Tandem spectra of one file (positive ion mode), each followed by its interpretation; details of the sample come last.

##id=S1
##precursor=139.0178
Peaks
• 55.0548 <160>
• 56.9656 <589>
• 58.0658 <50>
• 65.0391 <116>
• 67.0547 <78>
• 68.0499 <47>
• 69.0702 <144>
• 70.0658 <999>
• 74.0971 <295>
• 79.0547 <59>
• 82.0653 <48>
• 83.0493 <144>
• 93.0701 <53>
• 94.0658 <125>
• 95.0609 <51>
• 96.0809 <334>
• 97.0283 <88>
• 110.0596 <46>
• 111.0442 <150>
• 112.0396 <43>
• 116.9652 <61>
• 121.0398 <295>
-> Low-mass fragments fit 65.0391 C5H5+, 55.0548 C4H7+.

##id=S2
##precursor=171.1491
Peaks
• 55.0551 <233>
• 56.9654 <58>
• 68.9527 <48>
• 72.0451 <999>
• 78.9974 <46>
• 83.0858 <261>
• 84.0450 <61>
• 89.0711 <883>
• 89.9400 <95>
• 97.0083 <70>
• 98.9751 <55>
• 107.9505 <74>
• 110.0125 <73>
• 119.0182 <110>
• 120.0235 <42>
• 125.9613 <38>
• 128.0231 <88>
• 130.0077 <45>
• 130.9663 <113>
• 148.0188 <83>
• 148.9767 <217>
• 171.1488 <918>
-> [M+H]+ of C9H18N2O; best candidate, uncertain: 3-Cyclohexyl-1,1-dimethylurea, CN(C)C(=O)NC1CCCCC1. (p = 0.53).
Peak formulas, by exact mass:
  171.1488 C9H19N2O+ (precursor)
  89.0711 C3H9N2O+ (C6H10 lost)
  84.0450 C4H6NO+ (C5H13N lost)
  83.0858 C6H11+ (C3H8N2O lost)
  72.0451 C3H6NO+ (C6H13N lost)
  55.0551 C4H7+
Structure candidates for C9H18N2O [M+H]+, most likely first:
  3-Cyclohexyl-1,1-dimethylurea, CN(C)C(=O)NC1CCCCC1: 53%
  other: 47%

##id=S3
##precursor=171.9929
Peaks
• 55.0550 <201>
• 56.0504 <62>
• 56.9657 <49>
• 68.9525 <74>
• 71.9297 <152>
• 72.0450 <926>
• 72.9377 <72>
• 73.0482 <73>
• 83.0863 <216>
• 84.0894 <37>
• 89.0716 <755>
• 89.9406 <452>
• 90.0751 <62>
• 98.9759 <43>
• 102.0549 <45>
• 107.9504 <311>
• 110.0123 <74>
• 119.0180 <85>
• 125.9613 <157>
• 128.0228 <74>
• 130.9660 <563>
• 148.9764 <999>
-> Reads as inorganic or metal-containing ion. (p = 0.80).

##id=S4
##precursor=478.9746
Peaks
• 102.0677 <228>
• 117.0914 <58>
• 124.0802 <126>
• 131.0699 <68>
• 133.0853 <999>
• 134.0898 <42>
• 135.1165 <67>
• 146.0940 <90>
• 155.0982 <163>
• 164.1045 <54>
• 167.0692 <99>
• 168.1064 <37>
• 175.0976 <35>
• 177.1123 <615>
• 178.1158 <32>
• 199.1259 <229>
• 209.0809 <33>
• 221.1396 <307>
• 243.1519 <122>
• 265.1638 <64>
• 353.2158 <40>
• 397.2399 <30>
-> Low-mass fragments fit 135.1165 C10H15+, 117.0914 C6H13O2+.

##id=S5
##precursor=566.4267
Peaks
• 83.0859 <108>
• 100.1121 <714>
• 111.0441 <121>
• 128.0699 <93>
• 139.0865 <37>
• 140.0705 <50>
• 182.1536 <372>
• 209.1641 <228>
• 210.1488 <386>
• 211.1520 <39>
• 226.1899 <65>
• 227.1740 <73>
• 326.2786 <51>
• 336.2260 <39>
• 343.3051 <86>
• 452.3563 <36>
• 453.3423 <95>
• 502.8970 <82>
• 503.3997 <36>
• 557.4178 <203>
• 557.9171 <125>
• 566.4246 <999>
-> Low-mass fragments fit 139.0865 C7H11N2O+, 111.0441 C6H7O2+, 100.1121 C6H14N+, 83.0859 C6H11+.

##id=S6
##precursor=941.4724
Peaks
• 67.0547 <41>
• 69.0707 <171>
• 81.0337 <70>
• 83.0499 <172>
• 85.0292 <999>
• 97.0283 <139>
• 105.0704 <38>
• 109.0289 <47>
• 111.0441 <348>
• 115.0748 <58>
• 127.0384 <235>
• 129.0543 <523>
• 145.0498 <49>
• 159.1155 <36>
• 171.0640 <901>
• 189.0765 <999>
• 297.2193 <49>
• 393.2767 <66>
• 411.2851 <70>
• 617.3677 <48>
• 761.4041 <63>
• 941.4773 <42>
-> Tentative composition C47H73O19+. (p = 0.70).
Peak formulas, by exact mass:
  941.4773 C47H73O19+ (precursor)
  617.3677 C35H53O9+
  189.0765 C8H13O5+
  145.0498 C6H9O4+
  129.0543 C6H9O3+
  127.0384 C6H7O3+
  115.0748 C6H11O2+
  111.0441 C6H7O2+
  109.0289 C6H5O2+
  97.0283 C5H5O2+
  85.0292 C4H5O2+
  83.0499 C5H7O+
  81.0337 C5H5O+
  69.0707 C5H9+
  67.0547 C5H7+

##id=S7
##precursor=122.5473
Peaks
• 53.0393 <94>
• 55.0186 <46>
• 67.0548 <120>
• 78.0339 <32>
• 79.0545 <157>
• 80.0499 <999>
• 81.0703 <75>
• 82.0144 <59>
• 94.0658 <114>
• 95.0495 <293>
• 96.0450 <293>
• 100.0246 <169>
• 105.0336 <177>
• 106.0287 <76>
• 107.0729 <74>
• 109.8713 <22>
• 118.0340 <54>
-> Unknown.

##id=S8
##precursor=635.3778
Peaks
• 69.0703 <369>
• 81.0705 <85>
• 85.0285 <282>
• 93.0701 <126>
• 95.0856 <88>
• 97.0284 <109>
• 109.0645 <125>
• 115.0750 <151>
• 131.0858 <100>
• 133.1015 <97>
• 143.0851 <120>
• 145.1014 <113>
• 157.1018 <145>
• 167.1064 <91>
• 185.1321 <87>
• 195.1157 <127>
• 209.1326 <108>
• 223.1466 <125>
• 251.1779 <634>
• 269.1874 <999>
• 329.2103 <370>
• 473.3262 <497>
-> Tentative composition C35H55O10+. (p = 0.64).
Peak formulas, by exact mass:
  473.3262 C29H45O5+
  329.2103 C21H29O3+
  209.1326 C16H17+
  185.1321 C14H17+
  167.1064 C10H15O2+
  157.1018 C12H13+
  145.1014 C11H13+
  143.0851 C11H11+
  133.1015 C10H13+
  131.0858 C10H11+
  115.0750 C6H11O2+
  109.0645 C7H9O+
  97.0284 C5H5O2+
  95.0856 C7H11+
  93.0701 C7H9+
  85.0285 C4H5O2+
  81.0705 C6H9+
  69.0703 C5H9+

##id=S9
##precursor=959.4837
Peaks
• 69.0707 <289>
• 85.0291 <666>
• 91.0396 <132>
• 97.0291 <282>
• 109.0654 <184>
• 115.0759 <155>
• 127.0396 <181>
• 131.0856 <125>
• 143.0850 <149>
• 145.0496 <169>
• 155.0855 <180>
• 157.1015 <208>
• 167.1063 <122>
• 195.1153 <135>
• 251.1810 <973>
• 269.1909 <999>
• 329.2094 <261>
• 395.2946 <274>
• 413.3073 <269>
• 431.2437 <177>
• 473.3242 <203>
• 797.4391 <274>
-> Tentative composition C47H75O20+. (p = 0.67).
Peak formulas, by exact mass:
  431.2437 C25H35O6+
  413.3073 C27H41O3+
  395.2946 C27H39O2+
  269.1909 C19H25O+
  167.1063 C10H15O2+
  157.1015 C12H13+
  155.0855 C12H11+
  145.0496 C6H9O4+
  143.0850 C11H11+
  131.0856 C10H11+
  127.0396 C6H7O3+
  115.0759 C6H11O2+
  109.0654 C7H9O+
  97.0291 C5H5O2+
  91.0396 C3H7O3+
  85.0291 C4H5O2+
  69.0707 C5H9+

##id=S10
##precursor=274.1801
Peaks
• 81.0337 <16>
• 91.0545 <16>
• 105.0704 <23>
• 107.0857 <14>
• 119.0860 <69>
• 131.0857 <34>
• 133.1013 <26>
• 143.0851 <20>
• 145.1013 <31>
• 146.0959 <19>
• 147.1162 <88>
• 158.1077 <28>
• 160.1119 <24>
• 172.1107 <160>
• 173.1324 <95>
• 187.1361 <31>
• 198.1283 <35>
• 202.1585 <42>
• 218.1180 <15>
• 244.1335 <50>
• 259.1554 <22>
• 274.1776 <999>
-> Low-mass fragments fit 173.1324 C13H17+, 160.1119 C11H14N+, 145.1013 C11H13+, 143.0851 C11H11+, 133.1013 C10H13+, 131.0857 C10H11+, 119.0860 C9H11+, 107.0857 C8H11+, 105.0704 C8H9+, 91.0545 C7H7+, 81.0337 C5H5O+.

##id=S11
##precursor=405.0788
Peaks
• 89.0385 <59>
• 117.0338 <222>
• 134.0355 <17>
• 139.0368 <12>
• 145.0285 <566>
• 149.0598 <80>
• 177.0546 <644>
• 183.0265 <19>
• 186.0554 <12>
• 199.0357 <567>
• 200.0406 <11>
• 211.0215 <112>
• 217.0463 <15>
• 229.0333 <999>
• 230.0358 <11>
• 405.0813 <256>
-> Likely formula C17H18O10 ([M+Na]+, ion C17H18NaO10+).

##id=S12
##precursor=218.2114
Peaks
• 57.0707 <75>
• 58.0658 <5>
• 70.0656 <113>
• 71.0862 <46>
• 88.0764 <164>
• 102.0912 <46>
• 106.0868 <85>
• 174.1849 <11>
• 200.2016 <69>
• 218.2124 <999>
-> [M+H]+ of C12H27NO2; best candidate, uncertain: 2-[2-hydroxyethyl(octyl)amino]ethanol, CCCCCCCCN(CCO)CCO. (p = 0.60).
Peak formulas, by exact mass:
  218.2124 C12H28NO2+ (precursor)
  200.2016 C12H26NO+ (H2O lost)
  174.1849 C10H24NO+ (C2H4O lost)
  106.0868 C4H12NO2+
  102.0912 C5H12NO+
  88.0764 C4H10NO+
  71.0862 C5H11+
  70.0656 C4H8N+
  57.0707 C4H9+
Structure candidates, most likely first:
  2-[2-hydroxyethyl(octyl)amino]ethanol, CCCCCCCCN(CCO)CCO as [M+H]+: 60%
  Dodecanoic acid, CCCCCCCCCCCC(=O)O as [M+NH4]+: 7%
  other: 33%

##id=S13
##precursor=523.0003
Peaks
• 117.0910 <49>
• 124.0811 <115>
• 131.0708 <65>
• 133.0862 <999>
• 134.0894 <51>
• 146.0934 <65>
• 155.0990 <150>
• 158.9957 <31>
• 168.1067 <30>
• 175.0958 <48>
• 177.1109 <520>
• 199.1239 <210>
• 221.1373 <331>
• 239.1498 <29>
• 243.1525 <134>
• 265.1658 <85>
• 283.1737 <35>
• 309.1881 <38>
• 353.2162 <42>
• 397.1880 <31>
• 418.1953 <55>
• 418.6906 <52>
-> Low-mass fragments fit 133.0862 C6H13O3+, 131.0708 C6H11O3+. Possible markers: 133.0862 (polyethylene glycol unit).

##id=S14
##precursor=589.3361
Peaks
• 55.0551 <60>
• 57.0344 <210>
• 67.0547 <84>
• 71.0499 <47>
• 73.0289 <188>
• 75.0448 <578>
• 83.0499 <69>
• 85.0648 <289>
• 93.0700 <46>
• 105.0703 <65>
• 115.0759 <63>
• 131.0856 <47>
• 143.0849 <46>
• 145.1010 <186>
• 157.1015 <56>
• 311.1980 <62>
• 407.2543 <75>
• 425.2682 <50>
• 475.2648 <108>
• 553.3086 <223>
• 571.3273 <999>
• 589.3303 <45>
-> Mass differences fit H2O to 571.3273. Low-mass fragments fit 157.1015 C12H13+, 145.1010 C11H13+, 115.0759 C6H11O2+, 105.0703 C8H9+, 85.0648 C5H9O+, 83.0499 C5H7O+, 75.0448 C3H7O2+, 73.0289 C3H5O2+, 67.0547 C5H7+.

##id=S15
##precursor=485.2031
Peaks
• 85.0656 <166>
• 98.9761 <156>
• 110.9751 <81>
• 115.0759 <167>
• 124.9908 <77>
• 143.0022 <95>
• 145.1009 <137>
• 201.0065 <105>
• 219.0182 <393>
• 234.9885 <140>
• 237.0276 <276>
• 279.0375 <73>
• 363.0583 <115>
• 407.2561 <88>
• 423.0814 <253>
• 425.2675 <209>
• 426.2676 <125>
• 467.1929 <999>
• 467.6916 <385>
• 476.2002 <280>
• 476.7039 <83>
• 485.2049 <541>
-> Mass differences fit H2O to 467.1929. Low-mass fragments fit 145.1009 C11H13+, 115.0759 C6H11O2+, 85.0656 C5H9O+.

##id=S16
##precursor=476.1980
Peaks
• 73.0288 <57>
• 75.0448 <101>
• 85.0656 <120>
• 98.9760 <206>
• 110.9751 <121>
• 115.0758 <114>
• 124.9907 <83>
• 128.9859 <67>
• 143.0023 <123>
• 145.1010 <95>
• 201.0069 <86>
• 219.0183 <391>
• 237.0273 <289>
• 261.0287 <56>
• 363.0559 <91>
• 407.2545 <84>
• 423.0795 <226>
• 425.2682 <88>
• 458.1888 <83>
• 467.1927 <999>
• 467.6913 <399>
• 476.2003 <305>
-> Low-mass fragments fit 145.1010 C11H13+, 115.0758 C6H11O2+, 85.0656 C5H9O+, 75.0448 C3H7O2+, 73.0288 C3H5O2+.

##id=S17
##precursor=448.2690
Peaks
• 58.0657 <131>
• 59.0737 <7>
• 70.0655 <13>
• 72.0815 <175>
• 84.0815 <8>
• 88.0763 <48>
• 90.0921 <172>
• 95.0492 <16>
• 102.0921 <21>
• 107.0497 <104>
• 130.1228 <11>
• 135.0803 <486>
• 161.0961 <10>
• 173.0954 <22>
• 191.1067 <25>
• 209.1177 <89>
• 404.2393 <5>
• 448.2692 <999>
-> Tentative composition C25H38NO6+. (p = 0.85).
Peak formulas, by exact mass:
  448.2692 C25H38NO6+ (precursor)
  209.1177 C12H17O3+
  191.1067 C12H15O2+
  173.0954 C12H13O+
  135.0803 C9H11O+
  107.0497 C7H7O+
  102.0921 C5H12NO+
  90.0921 C4H12NO+
  88.0763 C4H10NO+
  72.0815 C4H10N+
  58.0657 C3H8N+
Structure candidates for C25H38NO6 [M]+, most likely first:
  CC(C)(c1ccc(OCC(O)CO)cc1)c1ccc(OCC(O)C[N+](C)(C)CCO)cc1 (in silico): 17%
  other: 83%

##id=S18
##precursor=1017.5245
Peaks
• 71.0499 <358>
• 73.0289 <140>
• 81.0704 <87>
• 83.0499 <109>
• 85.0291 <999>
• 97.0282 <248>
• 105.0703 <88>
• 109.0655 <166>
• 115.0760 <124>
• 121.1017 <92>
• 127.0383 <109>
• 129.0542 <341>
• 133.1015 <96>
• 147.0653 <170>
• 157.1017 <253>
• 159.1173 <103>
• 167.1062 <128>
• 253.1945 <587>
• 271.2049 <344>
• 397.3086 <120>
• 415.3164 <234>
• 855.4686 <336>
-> [M+H-H2O]+ of C50H82O22; a weak lead is coreajaponins A, CC(CCC1(O)OC2CC3C4CC=C5CC(OC6OC(CO)C(OC7OCC(O)C(O)C7O)C(O)C6OC6OC(C)C(O)C(O)C6O)CCC5(C)C4CCC3(C)C2C1C)COC1OC(CO)C(O)C(O)C1O or something close to it. (p = 0.52).
Peak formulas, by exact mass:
  271.2049 C19H27O+
  253.1945 C19H25+
  167.1062 C10H15O2+
  159.1173 C12H15+
  157.1017 C12H13+
  147.0653 C6H11O4+
  133.1015 C10H13+
  129.0542 C6H9O3+
  127.0383 C6H7O3+
  121.1017 C9H13+
  115.0760 C6H11O2+
  109.0655 C7H9O+
  105.0703 C8H9+
  97.0282 C5H5O2+
  85.0291 C4H5O2+
  83.0499 C5H7O+
  81.0704 C6H9+
  73.0289 C3H5O2+
  71.0499 C4H7O+

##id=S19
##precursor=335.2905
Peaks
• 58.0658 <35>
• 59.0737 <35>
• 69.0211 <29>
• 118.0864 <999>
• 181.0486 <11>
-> Formula candidates: C17H39N2O4+, score 0.59. Low-mass fragments fit 118.0864 C5H12NO2+.

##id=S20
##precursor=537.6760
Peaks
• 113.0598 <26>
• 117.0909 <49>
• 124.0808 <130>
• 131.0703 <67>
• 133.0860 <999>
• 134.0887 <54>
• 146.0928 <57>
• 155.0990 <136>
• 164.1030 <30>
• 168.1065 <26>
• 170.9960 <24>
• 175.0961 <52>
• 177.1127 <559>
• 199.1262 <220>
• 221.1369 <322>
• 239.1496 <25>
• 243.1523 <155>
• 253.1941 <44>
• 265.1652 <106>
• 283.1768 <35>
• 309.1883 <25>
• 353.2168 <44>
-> Low-mass fragments fit 146.0928 C5H12N3O2+, 133.0860 C6H13O3+, 131.0703 C6H11O3+. Possible markers: 133.0860 (polyethylene glycol unit).

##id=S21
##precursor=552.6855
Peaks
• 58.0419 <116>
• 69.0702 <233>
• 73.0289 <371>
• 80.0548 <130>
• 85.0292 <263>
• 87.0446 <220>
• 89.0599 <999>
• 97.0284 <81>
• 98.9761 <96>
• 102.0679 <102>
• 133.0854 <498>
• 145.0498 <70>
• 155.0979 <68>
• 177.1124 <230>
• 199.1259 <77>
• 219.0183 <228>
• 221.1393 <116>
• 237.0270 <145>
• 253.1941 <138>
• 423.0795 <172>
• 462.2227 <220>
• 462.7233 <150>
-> Low-mass fragments fit 145.0498 C6H9O4+, 97.0284 C5H5O2+, 89.0599 C4H9O2+, 87.0446 C4H7O2+, 85.0292 C4H5O2+, 73.0289 C3H5O2+, 69.0702 C5H9+. Possible markers: 89.0599 (polyethylene glycol unit).

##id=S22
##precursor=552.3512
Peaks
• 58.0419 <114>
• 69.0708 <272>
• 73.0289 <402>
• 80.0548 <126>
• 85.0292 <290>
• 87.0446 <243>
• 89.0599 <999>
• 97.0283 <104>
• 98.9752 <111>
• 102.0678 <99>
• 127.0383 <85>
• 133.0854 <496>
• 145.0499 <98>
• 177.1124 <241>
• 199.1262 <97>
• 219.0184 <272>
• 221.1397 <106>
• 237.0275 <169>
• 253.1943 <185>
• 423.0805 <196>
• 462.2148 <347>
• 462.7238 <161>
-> Low-mass fragments fit 145.0499 C6H9O4+, 89.0599 C4H9O2+, 87.0446 C4H7O2+, 85.0292 C4H5O2+, 73.0289 C3H5O2+. Possible markers: 89.0599 (polyethylene glycol unit).
